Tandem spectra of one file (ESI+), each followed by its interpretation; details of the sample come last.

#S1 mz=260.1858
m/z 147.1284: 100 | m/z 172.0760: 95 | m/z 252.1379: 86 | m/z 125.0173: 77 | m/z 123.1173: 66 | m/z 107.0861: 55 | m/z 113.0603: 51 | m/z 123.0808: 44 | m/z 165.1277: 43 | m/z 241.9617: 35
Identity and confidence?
Tentative composition C13H26NO4+. Estimated probability 0.59. tR 14.8 min.
Annotated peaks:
  m/z 165.1277 C11H17O+
  m/z 123.1173 C9H15+
  m/z 123.0808 C8H11O+
  m/z 113.0603 C6H9O2+
  m/z 107.0861 C8H11+

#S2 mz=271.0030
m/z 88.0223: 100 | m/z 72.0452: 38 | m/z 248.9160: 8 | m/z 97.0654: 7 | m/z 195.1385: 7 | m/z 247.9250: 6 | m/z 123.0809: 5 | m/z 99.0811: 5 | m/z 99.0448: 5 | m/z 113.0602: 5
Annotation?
No formula scored well. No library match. tR 14.7 min.

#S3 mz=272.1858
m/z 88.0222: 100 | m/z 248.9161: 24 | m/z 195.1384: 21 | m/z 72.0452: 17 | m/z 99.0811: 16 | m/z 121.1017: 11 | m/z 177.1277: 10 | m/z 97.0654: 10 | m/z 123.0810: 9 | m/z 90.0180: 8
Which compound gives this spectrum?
Likely formula C14H22O4 ([M+NH4]+, ion C14H26NO4+). Much of the strong signal is not assigned to this ion. tR 14.7 min.

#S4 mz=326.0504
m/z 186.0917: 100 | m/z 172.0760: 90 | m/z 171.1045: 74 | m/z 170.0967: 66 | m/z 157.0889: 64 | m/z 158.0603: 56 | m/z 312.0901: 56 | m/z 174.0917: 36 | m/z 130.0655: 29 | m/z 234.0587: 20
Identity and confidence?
Fragments with one fitting formula: 130.0655 C9H8N+. Possible markers: 130.0655 (indole methylene). Candidate ion formulas, none certain: C13H17BrN3O2+, score 0.17. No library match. tR 14.7 min.

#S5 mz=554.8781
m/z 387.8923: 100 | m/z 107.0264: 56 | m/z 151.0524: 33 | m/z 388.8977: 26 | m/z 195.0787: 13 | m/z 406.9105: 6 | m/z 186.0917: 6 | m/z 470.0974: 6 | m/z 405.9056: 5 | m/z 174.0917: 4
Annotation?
Candidate ion formulas, none certain: C11H14BrClKO16+, score 0.73. The first would be C11H14BrClO16 as [M+K]+. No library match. tR 14.7 min.

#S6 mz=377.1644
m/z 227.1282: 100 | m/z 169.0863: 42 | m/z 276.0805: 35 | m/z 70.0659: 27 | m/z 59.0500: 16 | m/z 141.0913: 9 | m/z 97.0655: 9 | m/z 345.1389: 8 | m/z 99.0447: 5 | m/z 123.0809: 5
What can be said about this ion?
Fragments with one fitting formula: 99.0447 C5H7O2+, 97.0655 C6H9O+, 70.0659 C4H8N+, 59.0500 C3H7O+. Possible markers: 70.0659 (proline immonium). Candidate ion formulas, none certain: C18H25N4O3S+, score 0.35. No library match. tR 14.7 min.

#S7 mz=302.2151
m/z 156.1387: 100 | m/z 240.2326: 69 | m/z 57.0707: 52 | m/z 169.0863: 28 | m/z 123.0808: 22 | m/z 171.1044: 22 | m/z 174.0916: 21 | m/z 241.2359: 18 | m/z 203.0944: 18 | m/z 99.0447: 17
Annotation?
Candidate ion formulas, none certain: C16H32NO2S+, score 0.76. The first would be C16H31NO2S as [M+H]+. Assuming C16H32NO2S+: peaks explained: 240.2326 C15H30NO+, 156.1387 C9H18NO+, 123.0808 C8H11O+, 99.0447 C5H7O2+, 57.0707 C4H9+. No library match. tR 14.7 min.

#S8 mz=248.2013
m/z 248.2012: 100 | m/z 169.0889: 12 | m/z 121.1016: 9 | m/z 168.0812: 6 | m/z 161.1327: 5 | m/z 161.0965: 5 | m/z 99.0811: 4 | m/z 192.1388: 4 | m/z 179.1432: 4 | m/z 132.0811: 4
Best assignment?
Tentative composition C16H26NO+. Estimated probability 0.59. tR 14.8 min.
Annotated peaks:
  m/z 248.2012 C16H26NO+ (precursor)
  m/z 192.1388 C12H18NO+
  m/z 179.1432 C12H19O+
  m/z 161.1327 C12H17+
  m/z 161.0965 C11H13O+
  m/z 132.0811 C9H10N+
  m/z 121.1016 C9H13+
  m/z 99.0811 C6H11O+

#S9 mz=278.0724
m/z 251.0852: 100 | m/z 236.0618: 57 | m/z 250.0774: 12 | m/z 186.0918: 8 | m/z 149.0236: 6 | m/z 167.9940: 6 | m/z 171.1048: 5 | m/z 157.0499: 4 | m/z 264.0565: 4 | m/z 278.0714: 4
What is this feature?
Mass differences fit CO to 250.0774, C2H2O to 236.0618. No formula scored well. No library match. tR 14.8 min.

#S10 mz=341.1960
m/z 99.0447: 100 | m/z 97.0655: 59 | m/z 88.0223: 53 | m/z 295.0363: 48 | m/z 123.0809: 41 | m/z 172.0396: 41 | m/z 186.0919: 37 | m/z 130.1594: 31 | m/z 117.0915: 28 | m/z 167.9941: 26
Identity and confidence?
Tentative composition C18H29O6+. Estimated probability 0.54. tR 14.7 min.
Annotated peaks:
  m/z 123.0809 C8H11O+
  m/z 117.0915 C6H13O2+
  m/z 99.0447 C5H7O2+
  m/z 97.0655 C6H9O+

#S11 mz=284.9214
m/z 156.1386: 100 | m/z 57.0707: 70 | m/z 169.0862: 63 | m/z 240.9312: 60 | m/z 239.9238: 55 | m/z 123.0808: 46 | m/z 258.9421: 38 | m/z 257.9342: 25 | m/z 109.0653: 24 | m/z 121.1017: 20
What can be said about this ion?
Fragments with one fitting formula: 57.0707 C4H9+. No formula scored well. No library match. tR 14.8 min.

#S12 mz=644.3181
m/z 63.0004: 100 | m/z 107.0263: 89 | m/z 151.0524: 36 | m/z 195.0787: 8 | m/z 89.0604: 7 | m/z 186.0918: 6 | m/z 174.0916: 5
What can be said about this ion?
Tentative composition C26H56Cl2NO12+. Estimated probability 0.57. tR 14.7 min.
Annotated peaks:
  m/z 195.0787 C8H16ClO3+
  m/z 186.0918 C12H12NO+
  m/z 151.0524 C6H12ClO2+
  m/z 107.0263 C4H8ClO+
  m/z 89.0604 C4H9O2+
  m/z 63.0004 C2H4Cl+
Ranked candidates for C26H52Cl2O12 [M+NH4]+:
  20% ClCCOCCOCCOCCOCCOCCOCCOCCOCCOCCOCCOCCOCCCl
  80% not listed

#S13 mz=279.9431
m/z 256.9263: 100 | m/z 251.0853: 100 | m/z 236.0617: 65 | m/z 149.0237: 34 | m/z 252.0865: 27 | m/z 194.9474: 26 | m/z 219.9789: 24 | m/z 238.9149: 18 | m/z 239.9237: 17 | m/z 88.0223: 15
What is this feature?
No formula scored well. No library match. tR 14.7 min.

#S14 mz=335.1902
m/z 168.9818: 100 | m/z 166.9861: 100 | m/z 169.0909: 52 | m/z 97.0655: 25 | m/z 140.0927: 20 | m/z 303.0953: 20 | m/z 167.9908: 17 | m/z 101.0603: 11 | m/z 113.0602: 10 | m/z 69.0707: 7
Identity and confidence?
Fragments with one fitting formula: 113.0602 C6H9O2+, 101.0603 C5H9O2+, 97.0655 C6H9O+, 69.0707 C5H9+. No formula scored well. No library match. tR 14.7 min.

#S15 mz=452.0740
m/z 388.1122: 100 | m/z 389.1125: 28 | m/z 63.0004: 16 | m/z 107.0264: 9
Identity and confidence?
No formula scored well. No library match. tR 14.7 min.

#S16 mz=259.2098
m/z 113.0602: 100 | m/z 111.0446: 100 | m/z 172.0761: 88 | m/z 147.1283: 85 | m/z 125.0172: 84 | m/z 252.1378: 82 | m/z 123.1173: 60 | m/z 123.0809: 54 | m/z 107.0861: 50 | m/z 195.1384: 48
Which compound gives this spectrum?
No formula scored well. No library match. tR 14.8 min.

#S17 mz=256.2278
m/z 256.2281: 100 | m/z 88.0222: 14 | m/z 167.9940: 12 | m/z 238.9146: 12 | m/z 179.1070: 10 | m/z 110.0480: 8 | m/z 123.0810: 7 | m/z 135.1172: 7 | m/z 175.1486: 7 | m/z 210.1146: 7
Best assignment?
No formula scored well. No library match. tR 14.8 min.

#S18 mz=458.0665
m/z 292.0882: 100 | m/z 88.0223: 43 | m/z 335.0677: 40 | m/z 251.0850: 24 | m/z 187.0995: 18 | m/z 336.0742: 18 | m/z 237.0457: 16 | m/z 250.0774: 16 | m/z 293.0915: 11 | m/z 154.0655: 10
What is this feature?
No formula scored well. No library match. tR 14.8 min.

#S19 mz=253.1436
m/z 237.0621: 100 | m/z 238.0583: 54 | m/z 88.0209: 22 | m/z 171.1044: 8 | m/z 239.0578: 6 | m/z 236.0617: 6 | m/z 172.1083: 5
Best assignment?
Tentative composition C14H21O4+. This spectrum alone may not be enough to confirm it. tR 14.8 min.

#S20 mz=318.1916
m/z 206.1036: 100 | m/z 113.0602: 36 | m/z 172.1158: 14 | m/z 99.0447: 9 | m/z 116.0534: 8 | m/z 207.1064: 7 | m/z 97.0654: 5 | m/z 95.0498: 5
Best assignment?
Tentative composition C15H28NO6+. This ion alone may not settle the call. Estimated probability 0.77. tR 14.8 min.
Annotated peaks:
  m/z 206.1036 C8H16NO5+
  m/z 113.0602 C6H9O2+
  m/z 99.0447 C5H7O2+
  m/z 97.0654 C6H9O+
  m/z 95.0498 C6H7O+

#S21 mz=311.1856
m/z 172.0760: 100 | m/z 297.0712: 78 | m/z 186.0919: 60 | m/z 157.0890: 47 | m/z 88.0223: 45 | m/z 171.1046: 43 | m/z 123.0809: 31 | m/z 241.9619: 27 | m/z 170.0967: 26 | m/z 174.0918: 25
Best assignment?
Fragments with one fitting formula: 123.0809 C8H11O+. No formula scored well. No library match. tR 14.8 min.

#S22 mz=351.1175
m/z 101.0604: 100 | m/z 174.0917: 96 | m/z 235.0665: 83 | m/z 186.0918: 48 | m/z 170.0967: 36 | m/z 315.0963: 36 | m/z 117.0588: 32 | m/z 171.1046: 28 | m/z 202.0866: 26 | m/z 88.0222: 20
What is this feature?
Mass differences fit 2 H2O to 315.0963. Candidate ion formulas, none certain: C17H20FN2O3S+, score 0.51. The first would be C17H19FN2O3S as [M+H]+. Assuming C17H20FN2O3S+: fragments: 202.0866 C12H12NO2+, 186.0918 C12H12NO+, 101.0604 C5H9O2+, 88.0222 C3H6NS+. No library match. tR 14.8 min.

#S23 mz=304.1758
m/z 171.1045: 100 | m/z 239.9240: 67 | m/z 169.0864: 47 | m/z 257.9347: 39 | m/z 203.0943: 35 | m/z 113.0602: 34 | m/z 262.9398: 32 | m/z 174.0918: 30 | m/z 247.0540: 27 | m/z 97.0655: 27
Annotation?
Tentative composition C14H26NO6+. Estimated probability 0.62. tR 14.8 min.
Annotated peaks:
  m/z 203.0943 C12H13NO2+•
  m/z 169.0864 C9H13O3+
  m/z 113.0602 C6H9O2+
  m/z 97.0655 C6H9O+
Ranked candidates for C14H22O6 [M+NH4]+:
  10% C=CCOC1OC(C)C(OC(C)=O)C2OC(C)(C)OC12
  9% C=CCOC1OC(C)C2OC(C)(C)OC2C1OC(C)=O
  81% not listed

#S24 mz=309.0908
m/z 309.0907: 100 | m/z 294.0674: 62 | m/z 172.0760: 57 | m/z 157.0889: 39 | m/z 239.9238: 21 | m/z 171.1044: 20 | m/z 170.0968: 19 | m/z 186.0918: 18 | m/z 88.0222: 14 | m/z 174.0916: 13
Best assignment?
[M+H]+ of C14H16N2O4S; best candidate, uncertain: CN(C)c1cccc2c(S(=O)(=O)NCC(=O)O)cccc12. Class: Naphthalenes. Estimated probability 0.56. tR 14.7 min.
Annotated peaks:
  m/z 309.0907 C14H17N2O4S+ (precursor)
  m/z 294.0674 C13H14N2O4S+•
  m/z 186.0918 C12H12NO+
  m/z 172.0760 C11H10NO+
  m/z 157.0889 C11H11N+•
  m/z 88.0222 C3H6NS+
Ranked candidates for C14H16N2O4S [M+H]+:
  56% CN(C)c1cccc2c(S(=O)(=O)NCC(=O)O)cccc12
  44% not listed

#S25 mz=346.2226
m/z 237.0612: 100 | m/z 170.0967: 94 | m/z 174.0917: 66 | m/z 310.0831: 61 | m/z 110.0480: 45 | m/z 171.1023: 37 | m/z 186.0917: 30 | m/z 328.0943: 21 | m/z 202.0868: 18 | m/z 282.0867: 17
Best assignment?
Tentative composition C17H32NO6+. This spectrum alone may not be enough to confirm it. Much of the strong signal is not assigned to this ion. tR 14.8 min.

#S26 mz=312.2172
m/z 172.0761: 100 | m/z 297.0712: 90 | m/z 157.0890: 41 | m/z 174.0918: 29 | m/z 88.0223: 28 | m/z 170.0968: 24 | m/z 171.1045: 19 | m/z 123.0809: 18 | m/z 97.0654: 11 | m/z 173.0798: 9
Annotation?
Tentative composition C17H30NO4+. This spectrum alone may not be enough to confirm it. tR 14.8 min.

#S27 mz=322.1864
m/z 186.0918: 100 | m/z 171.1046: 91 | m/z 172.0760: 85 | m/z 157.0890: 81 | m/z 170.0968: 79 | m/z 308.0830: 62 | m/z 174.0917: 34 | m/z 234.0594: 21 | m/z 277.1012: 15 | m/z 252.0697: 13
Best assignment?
Tentative composition C14H28NO7+. Estimated probability 0.66. tR 14.8 min.
Annotated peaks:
  m/z 172.0760 C11H10NO+
  m/z 157.0890 C11H11N+•

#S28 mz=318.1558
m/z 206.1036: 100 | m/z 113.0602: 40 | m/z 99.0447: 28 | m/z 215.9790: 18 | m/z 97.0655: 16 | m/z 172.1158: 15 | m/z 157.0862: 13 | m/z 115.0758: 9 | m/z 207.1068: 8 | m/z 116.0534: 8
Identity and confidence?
Fragments with one fitting formula: 115.0758 C6H11O2+, 113.0602 C6H9O2+, 99.0447 C5H7O2+, 97.0655 C6H9O+. Candidate ion formulas, none certain: C14H24NO7+, score 0.30; C15H28NO2S2+, score 0.08. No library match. tR 14.7 min.

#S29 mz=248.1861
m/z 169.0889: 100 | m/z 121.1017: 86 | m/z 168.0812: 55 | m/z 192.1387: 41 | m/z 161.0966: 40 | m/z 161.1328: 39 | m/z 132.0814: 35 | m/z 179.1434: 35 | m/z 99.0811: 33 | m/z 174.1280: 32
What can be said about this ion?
Tentative composition C12H26NO4+. This ion alone may not settle the call. tR 14.8 min.

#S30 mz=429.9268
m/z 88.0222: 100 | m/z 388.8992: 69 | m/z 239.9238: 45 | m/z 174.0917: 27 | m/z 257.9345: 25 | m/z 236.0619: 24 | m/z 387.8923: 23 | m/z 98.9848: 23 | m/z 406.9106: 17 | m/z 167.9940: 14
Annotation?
No formula scored well. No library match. tR 14.8 min.

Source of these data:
Source given for the study: environmental samples
Material: fracking fluid
Method: amino acid targeted analysis
Dataset: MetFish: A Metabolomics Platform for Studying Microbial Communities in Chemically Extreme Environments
